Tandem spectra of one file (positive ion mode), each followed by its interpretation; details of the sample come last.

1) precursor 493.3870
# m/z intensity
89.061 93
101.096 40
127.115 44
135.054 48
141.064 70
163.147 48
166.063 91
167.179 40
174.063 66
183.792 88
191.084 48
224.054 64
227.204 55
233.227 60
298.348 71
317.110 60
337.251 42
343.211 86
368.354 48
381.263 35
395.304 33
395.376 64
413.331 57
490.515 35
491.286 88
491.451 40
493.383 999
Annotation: Ion formula probably C28H54NaO5+. Another ion of the same compound would help confirm this. Retention time: 8.6 min.

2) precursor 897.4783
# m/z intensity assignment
107.049 410 C7H7O+
108.052 96
147.080 99 C10H11O+
149.060 475 C9H9O2+
159.081 74 C11H11O+
163.110 847
164.116 108
171.079 57 C12H11O+
203.138 59
205.123 268 C13H17O2+
219.175 155 C15H23O+
267.119 58
397.157 48 C30H21O+
415.178 151 C16H31O12+
457.173 47 C21H29O11+
563.226 999 C32H35O9+
564.232 326
565.238 134
619.292 754 C36H43O9+
620.295 249
621.302 79
675.353 433 C40H51O9+
676.351 247
712.284 51
729.284 162
730.293 144 C41H46O12+•
732.424 53
785.361 50
Annotation: Ion formula probably C53H69O12+. Estimated probability 0.57. Retention time: 8.7 min.
Ranked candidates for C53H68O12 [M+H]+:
- CC(C)(C)c1cc(CCC(=O)OCC(COC(=O)CCc2ccc(O)cc2)(COC(=O)CCc2ccc(O)cc2)COC(=O)CCc2cc(C(C)(C)C)c(O)c(C(C)(C)C)c2)ccc1O (in silico), p=0.14
- something else, p=0.86

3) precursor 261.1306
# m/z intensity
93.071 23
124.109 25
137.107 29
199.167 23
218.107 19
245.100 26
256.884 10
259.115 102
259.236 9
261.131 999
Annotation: Formula candidates: C16H21OS+ (score 0.37, explains 44%). Retention time: 8.8 min.

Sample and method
Instrument: maXis
Run type: blank
Project: AMG 500 09202016
